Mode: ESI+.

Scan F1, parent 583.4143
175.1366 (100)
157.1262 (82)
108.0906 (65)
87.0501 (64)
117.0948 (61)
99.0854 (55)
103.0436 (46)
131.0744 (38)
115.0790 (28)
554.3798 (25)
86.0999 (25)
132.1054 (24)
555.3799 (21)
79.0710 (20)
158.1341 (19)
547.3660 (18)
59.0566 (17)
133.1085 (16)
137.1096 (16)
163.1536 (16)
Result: Neutral losses: C2H4 to 555.3799. Fragments with one fitting formula: 137.1096 C8H13N2+. No formula scored well. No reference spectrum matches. Eluted at 470 s.

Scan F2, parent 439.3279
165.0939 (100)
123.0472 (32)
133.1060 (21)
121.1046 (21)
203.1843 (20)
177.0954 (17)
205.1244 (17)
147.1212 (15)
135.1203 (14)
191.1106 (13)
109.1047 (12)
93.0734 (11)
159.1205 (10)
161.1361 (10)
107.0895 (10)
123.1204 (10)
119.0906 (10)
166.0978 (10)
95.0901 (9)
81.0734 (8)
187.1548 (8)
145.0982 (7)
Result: Ranked ion formulas (unconfirmed): C26H47O3S+, score 0.12. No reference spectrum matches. Eluted at 461 s.

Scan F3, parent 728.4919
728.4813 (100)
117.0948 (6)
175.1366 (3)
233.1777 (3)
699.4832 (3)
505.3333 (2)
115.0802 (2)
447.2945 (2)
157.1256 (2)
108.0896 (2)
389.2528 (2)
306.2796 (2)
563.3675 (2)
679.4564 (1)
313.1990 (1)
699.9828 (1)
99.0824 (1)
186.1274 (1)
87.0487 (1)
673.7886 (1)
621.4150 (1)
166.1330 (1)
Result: Fragments with one fitting formula: 99.0824 C6H11O+. No formula scored well. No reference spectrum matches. Eluted at 530 s.

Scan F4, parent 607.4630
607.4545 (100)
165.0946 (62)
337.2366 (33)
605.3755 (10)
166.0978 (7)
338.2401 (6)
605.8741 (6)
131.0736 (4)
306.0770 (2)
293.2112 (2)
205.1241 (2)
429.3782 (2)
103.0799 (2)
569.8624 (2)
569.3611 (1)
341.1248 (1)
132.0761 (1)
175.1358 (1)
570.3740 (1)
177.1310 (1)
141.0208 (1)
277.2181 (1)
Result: Tentative composition C34H64NaO7+. A better scan would help confirm this. Eluted at 450 s.

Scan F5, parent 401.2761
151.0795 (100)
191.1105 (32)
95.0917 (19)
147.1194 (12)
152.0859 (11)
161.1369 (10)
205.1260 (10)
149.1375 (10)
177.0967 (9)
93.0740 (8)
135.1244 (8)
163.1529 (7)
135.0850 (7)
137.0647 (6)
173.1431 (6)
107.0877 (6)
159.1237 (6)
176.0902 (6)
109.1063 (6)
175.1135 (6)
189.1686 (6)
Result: Fragments with one fitting formula: 159.1237 C6H15N4O+, 107.0877 C8H11+. No formula scored well. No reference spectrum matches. Eluted at 434 s.

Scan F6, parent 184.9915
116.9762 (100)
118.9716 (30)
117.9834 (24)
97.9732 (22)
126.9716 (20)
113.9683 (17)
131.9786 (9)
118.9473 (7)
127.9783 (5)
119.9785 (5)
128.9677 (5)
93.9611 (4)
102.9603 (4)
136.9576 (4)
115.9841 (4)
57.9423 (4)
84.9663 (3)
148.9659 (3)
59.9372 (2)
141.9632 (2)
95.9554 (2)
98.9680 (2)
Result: Reads as inorganic or metal-containing ion. Eluted at 746 s.

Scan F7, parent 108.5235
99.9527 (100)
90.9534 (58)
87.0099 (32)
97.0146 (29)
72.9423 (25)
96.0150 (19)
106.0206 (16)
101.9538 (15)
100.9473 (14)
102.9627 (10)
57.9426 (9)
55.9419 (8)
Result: Reads as inorganic or metal-containing ion. Eluted at 746 s.

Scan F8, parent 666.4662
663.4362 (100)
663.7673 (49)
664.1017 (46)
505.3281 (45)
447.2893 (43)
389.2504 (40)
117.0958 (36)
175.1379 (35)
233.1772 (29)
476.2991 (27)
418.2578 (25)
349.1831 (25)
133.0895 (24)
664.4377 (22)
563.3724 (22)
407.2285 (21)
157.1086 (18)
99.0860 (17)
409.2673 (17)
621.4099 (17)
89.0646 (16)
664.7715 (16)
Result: Neutral losses: C2H7N to 621.4099. No formula scored well. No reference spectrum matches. Eluted at 577 s.

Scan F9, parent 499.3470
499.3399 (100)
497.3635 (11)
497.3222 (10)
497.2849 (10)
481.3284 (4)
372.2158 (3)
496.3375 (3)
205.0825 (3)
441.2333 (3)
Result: Tentative composition C29H48NaO5+. A better scan would help confirm this. Eluted at 490 s.

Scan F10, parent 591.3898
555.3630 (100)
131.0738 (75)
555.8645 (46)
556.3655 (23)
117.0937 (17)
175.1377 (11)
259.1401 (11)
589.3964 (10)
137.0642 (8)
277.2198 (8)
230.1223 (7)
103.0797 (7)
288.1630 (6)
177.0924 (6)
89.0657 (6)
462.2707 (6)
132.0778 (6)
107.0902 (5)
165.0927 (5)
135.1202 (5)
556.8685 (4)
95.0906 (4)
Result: Tentative composition C34H55O8+. A better scan would help confirm this. Eluted at 435 s.

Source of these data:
Species: Mus musculus
MS platform: impact
Preparation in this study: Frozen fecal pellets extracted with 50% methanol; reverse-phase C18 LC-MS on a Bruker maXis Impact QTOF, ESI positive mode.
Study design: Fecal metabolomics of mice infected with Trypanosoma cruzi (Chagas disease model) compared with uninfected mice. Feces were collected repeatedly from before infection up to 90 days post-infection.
Time: day 7 post-infection
Extract: 50% methanol
Health: Chagas disease (infected)
Material: feces
Infection phase: post
Latitude and longitude as deposited: 32.84 N, 117.26 W
Method: LC-MS C18 positive ESI, maXis Impact
Treatment: Trypanosoma cruzi infection (CL+Luc)
Keywords: Chagas, fecal, Trypanosoma cruzi
